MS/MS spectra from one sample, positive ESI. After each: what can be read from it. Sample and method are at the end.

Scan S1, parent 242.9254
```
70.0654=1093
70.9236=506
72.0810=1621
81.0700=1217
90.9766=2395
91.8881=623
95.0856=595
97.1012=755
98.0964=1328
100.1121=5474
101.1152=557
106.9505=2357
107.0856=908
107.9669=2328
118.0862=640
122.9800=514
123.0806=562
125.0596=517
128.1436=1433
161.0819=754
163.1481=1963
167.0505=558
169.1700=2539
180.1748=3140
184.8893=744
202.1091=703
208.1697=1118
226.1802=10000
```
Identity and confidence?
No formula scored well. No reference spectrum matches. RT 497 s.

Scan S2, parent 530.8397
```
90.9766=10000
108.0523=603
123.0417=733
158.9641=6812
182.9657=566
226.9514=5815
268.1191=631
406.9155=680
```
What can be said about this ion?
Probably not a sample metabolite as such: salt cluster ion, C5H9O12Cl2Na7K+. RT 494 s.

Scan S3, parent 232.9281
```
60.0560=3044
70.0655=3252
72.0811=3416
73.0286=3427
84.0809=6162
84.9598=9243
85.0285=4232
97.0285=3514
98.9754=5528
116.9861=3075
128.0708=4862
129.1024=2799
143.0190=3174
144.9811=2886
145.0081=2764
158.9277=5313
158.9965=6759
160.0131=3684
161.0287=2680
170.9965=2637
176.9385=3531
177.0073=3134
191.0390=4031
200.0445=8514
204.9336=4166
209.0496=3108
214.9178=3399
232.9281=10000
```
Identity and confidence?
Mass differences fit H2O to 214.9178, CO to 204.9336, C2H2O3 to 158.9277. No formula scored well. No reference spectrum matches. RT 14 s.

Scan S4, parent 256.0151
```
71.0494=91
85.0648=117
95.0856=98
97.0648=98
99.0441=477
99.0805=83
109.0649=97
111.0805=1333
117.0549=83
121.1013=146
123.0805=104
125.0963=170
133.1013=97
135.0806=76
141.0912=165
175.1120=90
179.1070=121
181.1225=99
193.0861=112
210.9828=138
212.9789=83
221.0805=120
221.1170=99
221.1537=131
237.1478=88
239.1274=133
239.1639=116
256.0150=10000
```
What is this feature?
Composition C9H8Cl2N5+; not identified further. This scan alone may not settle the call. RT 155 s.

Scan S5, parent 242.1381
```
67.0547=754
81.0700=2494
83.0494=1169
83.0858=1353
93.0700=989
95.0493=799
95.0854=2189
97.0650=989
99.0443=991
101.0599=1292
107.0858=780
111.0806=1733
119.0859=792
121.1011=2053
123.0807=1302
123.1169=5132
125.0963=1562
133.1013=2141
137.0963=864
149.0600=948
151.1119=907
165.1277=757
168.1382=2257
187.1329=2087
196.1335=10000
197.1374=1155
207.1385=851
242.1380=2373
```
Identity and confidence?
Ion formula probably C12H20NO4+. RT 193 s.
Annotated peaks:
- 67.0547: C5H7+
- 81.0700: C6H9+
- 83.0494: C5H7O+
- 83.0858: C6H11+
- 93.0700: C7H9+
- 95.0493: C6H7O+
- 95.0854: C7H11+
- 97.0650: C6H9O+
- 99.0443: C5H7O2+
- 101.0599: C5H9O2+
- 107.0858: C8H11+
- 111.0806: C7H11O+
- 119.0859: C9H11+
- 121.1011: C9H13+
- 123.0807: C8H11O+
- 123.1169: C9H15+
- 125.0963: C8H13O+
- 133.1013: C10H13+
- 137.0963: C9H13O+
- 149.0600: C9H9O2+ loss of C3H11NO2
- 151.1119: C10H15O+ loss of C2H5NO3
- 165.1277: C11H17O+ loss of CH3NO3
- 168.1382: C10H18NO+ loss of C2H2O3
- 187.1329: C10H19O3+ loss of C2HNO
- 196.1335: C11H18NO2+ loss of CH2O2
- 242.1380: C12H20NO4+ (precursor)

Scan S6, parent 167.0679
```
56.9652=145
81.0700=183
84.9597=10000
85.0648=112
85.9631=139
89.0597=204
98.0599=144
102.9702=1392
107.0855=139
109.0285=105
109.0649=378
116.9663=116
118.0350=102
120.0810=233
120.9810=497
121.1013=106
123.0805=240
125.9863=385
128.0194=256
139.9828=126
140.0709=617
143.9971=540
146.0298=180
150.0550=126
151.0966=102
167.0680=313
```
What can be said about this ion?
Ion formula probably C7H12NaO3+. Some main peaks are unassigned, so the spectrum may be mixed. RT 38 s.

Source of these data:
Organism: Homo sapiens
Instrument: Q Exactive
Preparation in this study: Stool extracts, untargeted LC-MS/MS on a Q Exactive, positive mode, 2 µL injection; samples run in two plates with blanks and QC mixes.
Clinical group: schizophrenia
Method: positive mode, Q Exactive
Material: stool
Dataset: Schizophrenia and aging study
